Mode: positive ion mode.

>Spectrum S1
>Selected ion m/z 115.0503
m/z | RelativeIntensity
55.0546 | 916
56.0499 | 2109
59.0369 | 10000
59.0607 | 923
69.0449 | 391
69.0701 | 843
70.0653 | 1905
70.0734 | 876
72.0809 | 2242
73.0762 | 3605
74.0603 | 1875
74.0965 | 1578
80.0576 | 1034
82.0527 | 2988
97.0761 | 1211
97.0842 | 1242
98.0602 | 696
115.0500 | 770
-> Best ion formula, uncertain: C4H7N2O2+. Retention 20.9 min.

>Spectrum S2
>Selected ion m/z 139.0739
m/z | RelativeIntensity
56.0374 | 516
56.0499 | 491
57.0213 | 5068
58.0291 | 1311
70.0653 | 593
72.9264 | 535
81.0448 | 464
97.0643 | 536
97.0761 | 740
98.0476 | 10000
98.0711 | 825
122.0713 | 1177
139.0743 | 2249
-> Low-mass fragments fit 122.0713 C6H8N3+, 98.0711 C4H8N3+, 97.0761 C5H9N2+, 70.0653 C4H8N+. Formula: undetermined. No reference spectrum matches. Retention 20.5 min.

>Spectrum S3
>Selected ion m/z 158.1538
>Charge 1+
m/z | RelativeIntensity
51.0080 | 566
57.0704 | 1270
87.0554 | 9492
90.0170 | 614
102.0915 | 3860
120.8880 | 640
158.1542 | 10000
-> C9H20NO+; most likely C9H19NO as [M+H]+. No structure assigned. Retention 21.1 min.

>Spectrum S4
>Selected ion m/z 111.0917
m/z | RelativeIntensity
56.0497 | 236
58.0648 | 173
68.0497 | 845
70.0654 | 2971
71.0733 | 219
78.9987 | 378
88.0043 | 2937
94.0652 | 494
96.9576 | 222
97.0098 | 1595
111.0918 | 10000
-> The ion is C6H11N2+. Retention 20.6 min.

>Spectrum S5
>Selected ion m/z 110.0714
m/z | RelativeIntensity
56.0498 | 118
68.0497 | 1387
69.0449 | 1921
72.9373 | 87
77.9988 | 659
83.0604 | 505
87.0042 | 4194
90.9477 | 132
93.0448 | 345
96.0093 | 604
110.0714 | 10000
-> Best ion formula, uncertain: C5H8N3+. Retention 21.3 min.

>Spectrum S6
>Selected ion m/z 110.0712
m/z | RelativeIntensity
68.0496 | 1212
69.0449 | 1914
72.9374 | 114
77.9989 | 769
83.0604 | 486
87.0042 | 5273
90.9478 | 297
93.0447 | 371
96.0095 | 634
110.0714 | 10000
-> Best ion formula, uncertain: C5H8N3+. Retention 20.9 min.

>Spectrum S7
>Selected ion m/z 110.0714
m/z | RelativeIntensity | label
56.0499 | 64 | 
66.0342 | 53 | 
67.0291 | 71 | 
68.0497 | 1237 | C4H6N+ (loss of CH2N2)
69.0449 | 2056 | C3H5N2+ (loss of C2H3N)
72.9374 | 69 | 
77.9990 | 420 | 
83.0604 | 371 | C4H7N2+ (loss of HCN)
87.0041 | 2393 | 
90.9480 | 56 | 
93.0448 | 235 | C5H5N2+ (loss of NH3)
96.0095 | 207 | 
110.0714 | 10000 | precursor
-> The ion is C5H8N3+. (p = 1.00). Retention 21.0 min.

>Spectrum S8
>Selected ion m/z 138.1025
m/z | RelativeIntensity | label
54.0344 | 546 | C3H4N+ (loss of C4H8N2)
56.0135 | 4485 | 
56.0498 | 4001 | C3H6N+ (loss of C4H6N2)
70.0652 | 873 | C4H8N+ (loss of C3H4N2)
72.0712 | 592 | 
73.0507 | 592 | 
80.0490 | 645 | C5H6N+ (loss of C2H6N2)
81.0570 | 724 | 
82.0655 | 743 | C5H8N+ (loss of C2H4N2)
83.0605 | 1332 | C4H7N2+ (loss of C3H5N)
85.0392 | 739 | 
95.0602 | 1064 | C5H7N2+ (loss of C2H5N)
96.0806 | 822 | C6H10N+ (loss of CH2N2)
97.0399 | 1433 | 
97.0761 | 4041 | C5H9N2+ (loss of C2H3N)
121.0760 | 2998 | C7H9N2+ (loss of NH3)
123.1180 | 679 | 
138.1025 | 10000 | precursor
-> The ion is C7H12N3+. (p = 1.00). Retention 21.2 min.

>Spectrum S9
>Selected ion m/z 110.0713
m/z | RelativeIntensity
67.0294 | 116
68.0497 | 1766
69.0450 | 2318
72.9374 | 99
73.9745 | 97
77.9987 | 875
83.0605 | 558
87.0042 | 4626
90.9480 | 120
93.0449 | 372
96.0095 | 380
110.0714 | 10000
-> Best ion formula, uncertain: C5H8N3+. Retention 20.3 min.

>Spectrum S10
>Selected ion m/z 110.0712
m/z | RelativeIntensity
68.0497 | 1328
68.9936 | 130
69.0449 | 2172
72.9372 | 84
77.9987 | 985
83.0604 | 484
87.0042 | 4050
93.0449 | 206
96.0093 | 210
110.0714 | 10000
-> Best ion formula, uncertain: C5H8N3+. Retention 20.8 min.

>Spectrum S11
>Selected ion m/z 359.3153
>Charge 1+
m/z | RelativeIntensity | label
57.0703 | 2886 | C4H9+
60.0684 | 472 | 
67.0544 | 782 | C5H7+
71.0857 | 880 | C5H11+
95.0857 | 952 | C7H11+
101.1116 | 615 | 
123.1158 | 534 | 
267.2692 | 3064 | C18H35O+ (loss of C3H8O3)
341.3049 | 10000 | C21H41O3+ (loss of H2O)
-> Probably MG 18:0, C21H42O4, as [M+H]+. (p = 0.73). Retention 21.3 min.

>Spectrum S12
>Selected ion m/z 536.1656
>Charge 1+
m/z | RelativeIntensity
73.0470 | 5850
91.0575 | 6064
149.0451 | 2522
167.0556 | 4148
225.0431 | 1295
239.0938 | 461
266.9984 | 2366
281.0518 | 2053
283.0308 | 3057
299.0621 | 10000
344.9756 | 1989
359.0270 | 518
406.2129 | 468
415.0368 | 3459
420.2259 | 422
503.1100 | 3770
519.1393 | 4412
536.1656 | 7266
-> Neutral losses: NH3 to 519.1393. Low-mass fragments fit 149.0451 C5H9O5+. Formula: undetermined. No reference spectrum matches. Retention 21.3 min.

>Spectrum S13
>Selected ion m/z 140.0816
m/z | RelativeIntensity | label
57.9351 | 897 | 
58.0291 | 10000 | C2H4NO+ (loss of C4H6N2)
97.0759 | 534 | C5H9N2+ (loss of HNCO)
98.0716 | 3967 | C4H8N3+ (loss of C2H2O)
99.0553 | 2461 | C4H7N2O+ (loss of C2H3N)
99.0913 | 482 | 
116.9721 | 2866 | 
122.0714 | 826 | C6H8N3+ (loss of H2O)
140.0822 | 3325 | precursor
-> C6H10N3O+; most likely C6H9N3O as [M+H]+. No structure assigned. (p = 0.88). Retention 20.5 min.
Chance of each structure for C6H9N3O [M+H]+: 15% 2-methoxy-4,6-dimethyl-1,3,5-triazine, COc1nc(C)nc(C)n1 | 85% something else

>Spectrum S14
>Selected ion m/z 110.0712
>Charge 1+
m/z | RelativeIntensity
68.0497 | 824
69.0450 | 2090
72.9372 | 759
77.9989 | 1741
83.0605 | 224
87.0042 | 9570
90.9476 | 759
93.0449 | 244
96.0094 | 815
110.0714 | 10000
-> The ion is C5H8N3+. A better scan would help confirm this. Retention 20.6 min.

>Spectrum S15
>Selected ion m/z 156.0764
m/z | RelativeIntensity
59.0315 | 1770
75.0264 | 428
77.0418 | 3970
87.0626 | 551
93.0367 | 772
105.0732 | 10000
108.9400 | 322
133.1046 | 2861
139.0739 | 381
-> Best ion formula, uncertain: C6H10N3O2+. Much of the strong signal is not assigned to this ion. Retention 20.9 min.

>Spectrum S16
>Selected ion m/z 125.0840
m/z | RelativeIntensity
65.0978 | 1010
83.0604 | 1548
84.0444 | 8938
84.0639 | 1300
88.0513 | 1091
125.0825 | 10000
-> Low-mass fragments fit 84.0444 C4H6NO+, 83.0604 C4H7N2+. Commonly read as 84.0444 (glutamate or glutamine fragment), though other structures fit. Formula: undetermined. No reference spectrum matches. Retention 21.1 min.

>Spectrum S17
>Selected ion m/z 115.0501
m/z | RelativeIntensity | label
54.0342 | 400 | 
55.0545 | 576 | 
56.0498 | 2462 | C3H6N+ (loss of CHNO2)
59.0369 | 10000 | 
59.0606 | 310 | 
69.0450 | 482 | C3H5N2+ (loss of CH2O2)
69.0699 | 344 | 
70.0653 | 1353 | 
72.0808 | 2360 | 
73.0762 | 3245 | 
74.0601 | 1649 | 
74.0965 | 554 | 
80.0576 | 640 | 
82.0527 | 2673 | 
97.0761 | 996 | 
97.0843 | 483 | 
98.0605 | 281 | 
115.0502 | 1143 | precursor
-> Best ion formula, uncertain: C4H7N2O2+. (p = 0.62). Retention 20.8 min.

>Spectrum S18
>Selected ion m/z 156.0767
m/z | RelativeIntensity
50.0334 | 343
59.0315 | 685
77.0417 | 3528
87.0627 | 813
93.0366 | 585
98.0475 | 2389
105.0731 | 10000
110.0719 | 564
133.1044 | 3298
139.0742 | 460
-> Best ion formula, uncertain: C6H10N3O2+. A better scan would help confirm this. Much of the strong signal is not assigned to this ion. Retention 21.2 min.

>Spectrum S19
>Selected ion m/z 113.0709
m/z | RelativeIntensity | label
54.0343 | 1824 | C3H4N+ (loss of C2H5NO)
55.0546 | 409 | C4H7+ (loss of CH2N2O)
56.0499 | 1504 | C3H6N+ (loss of C2H3NO)
58.0655 | 2937 | C3H8N+ (loss of C2HNO)
60.0447 | 856 | C2H6NO+ (loss of C3H3N)
68.0498 | 1511 | C4H6N+ (loss of CH3NO)
69.0449 | 3179 | C3H5N2+ (loss of C2H4O)
70.0653 | 4688 | C4H8N+ (loss of HNCO)
71.0604 | 1465 | C3H7N2+ (loss of C2H2O)
72.0444 | 1405 | C3H6NO+ (loss of C2H3N)
72.0809 | 1136 | 
81.0448 | 433 | C4H5N2+ (loss of CH4O)
83.0605 | 4790 | C4H7N2+ (loss of CH2O)
86.0601 | 3074 | C4H8NO+ (loss of HCN)
90.0009 | 440 | 
95.0605 | 1229 | C5H7N2+ (loss of H2O)
96.0810 | 4680 | 
113.0711 | 10000 | precursor
-> C5H9N2O+; most likely C5H8N2O as [M+H]+. No structure assigned. (p = 0.73). Retention 21.3 min.
Chance of each structure for C5H8N2O [M+H]+: 6% 3-(2-oxoethylamino)propanenitrile, N#CCCNCC=O | 6% 2H-pyrimidin-1-ylmethanol, OCN1C=CC=NC1 | 88% something else

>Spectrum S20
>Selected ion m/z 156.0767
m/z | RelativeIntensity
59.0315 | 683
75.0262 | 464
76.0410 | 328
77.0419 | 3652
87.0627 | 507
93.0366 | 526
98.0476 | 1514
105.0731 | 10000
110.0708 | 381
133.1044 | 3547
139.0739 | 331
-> Best ion formula, uncertain: C6H10N3O2+. Much of the strong signal is not assigned to this ion. Retention 20.4 min.

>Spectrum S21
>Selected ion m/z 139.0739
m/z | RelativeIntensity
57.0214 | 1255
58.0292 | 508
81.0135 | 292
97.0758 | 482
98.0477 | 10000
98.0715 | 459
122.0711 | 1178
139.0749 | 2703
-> Low-mass fragments fit 122.0711 C6H8N3+. Formula: undetermined. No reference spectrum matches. Retention 21.0 min.

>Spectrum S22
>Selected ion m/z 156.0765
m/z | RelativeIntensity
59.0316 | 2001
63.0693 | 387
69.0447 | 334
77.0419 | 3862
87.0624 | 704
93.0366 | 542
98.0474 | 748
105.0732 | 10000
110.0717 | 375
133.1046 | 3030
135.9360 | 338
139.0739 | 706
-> Best ion formula, uncertain: C6H10N3O2+. A better scan would help confirm this. Much of the strong signal is not assigned to this ion. Retention 20.8 min.

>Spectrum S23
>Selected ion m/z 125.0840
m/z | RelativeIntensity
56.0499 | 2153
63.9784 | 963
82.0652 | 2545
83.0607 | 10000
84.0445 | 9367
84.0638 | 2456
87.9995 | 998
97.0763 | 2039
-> Low-mass fragments fit 97.0763 C5H9N2+, 84.0445 C4H6NO+, 83.0607 C4H7N2+, 82.0652 C5H8N+, 56.0499 C3H6N+. Commonly read as 84.0445 (glutamate or glutamine fragment), though other structures fit. Formula: undetermined. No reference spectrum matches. Retention 21.3 min.

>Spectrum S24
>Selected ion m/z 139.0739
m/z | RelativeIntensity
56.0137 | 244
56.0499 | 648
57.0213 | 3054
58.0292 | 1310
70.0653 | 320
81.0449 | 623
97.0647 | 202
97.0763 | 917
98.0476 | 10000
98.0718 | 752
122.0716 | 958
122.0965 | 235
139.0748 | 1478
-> Low-mass fragments fit 122.0716 C6H8N3+, 98.0718 C4H8N3+, 97.0763 C5H9N2+, 81.0449 C4H5N2+. Formula: undetermined. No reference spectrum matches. Retention 21.2 min.

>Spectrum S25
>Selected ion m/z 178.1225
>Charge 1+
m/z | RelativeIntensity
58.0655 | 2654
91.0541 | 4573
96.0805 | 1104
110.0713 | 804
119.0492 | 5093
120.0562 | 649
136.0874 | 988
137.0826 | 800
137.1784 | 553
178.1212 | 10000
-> Neutral losses: C3H9N to 119.0492. Ranked ion formulas (unconfirmed): C11H16NO+ (score 0.80, explains 62%). If right, neutral C11H15NO, [M+H]+. If C11H16NO+: fragments: 119.0492 C8H7O+, 96.0805 C6H10N+, 91.0541 C7H7+, 58.0655 C3H8N+. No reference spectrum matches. Retention 21.3 min.

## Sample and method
Species: Camellia sinensis
Instrument: Thermo Q-Exactive Focus
This injection: treatment: Huazhuan brick tea; time: 1 years storage; material: dark tea leaves; factory: Hunan Baishaxi Tea Factory Co. Ltd
Study: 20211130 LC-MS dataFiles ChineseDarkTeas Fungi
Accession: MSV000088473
